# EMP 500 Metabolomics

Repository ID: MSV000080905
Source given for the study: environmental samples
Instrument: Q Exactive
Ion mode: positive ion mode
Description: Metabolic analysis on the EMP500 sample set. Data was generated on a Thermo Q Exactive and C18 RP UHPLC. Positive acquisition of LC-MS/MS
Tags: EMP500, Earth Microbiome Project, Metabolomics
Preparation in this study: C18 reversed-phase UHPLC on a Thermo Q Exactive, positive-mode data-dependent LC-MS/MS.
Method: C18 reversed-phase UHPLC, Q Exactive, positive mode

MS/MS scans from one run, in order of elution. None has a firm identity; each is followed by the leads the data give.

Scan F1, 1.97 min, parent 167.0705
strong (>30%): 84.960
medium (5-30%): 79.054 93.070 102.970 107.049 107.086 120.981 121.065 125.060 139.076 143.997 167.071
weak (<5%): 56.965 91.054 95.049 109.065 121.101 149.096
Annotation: Ion formula C9H11O3+; adduct and structure open. Much of the strong signal is not assigned to this ion.

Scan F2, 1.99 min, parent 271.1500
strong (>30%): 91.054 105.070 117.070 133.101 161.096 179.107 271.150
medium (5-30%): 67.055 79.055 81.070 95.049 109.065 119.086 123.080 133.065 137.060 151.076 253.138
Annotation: Tentative formulas, best first: C12H24NaO5+ 0.11. By mass alone: 133.101 C10H13+, 119.086 C9H11+, 117.070 C9H9+, 105.070 C8H9+, 91.054 C7H7+, 81.070 C6H9+, 79.055 C6H7+, 67.055 C5H7+. Commonly read as 91.054 (benzyl or tropylium), though other structures fit.

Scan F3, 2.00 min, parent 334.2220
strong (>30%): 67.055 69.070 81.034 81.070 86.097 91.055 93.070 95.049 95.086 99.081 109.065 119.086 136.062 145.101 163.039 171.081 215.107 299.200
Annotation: C16H32NO6+; most likely C16H31NO6 as [M+H]+. No structure assigned. This scan alone may not settle the call. (p = 0.91).
Structure candidates for C16H31NO6 [M+H]+, most likely first: O=C(O)CNC(=O)CCCCCCCC(O)C(O)CCCCO (in silico), p=0.12 | other, p=0.88
Peak formulas, by exact mass: m/z 67.055 C5H7+ | m/z 69.070 C5H9+ | m/z 81.034 C5H5O+ | m/z 81.070 C6H9+ | m/z 86.097 C5H12N+ | m/z 91.055 C7H7+ | m/z 93.070 C7H9+ | m/z 95.049 C6H7O+ | m/z 95.086 C7H11+ | m/z 99.081 C6H11O+ | m/z 109.065 C7H9O+ | m/z 119.086 C9H11+ | m/z 145.101 C11H13+ | m/z 163.039 C9H7O3+ | m/z 171.081 C12H11O+
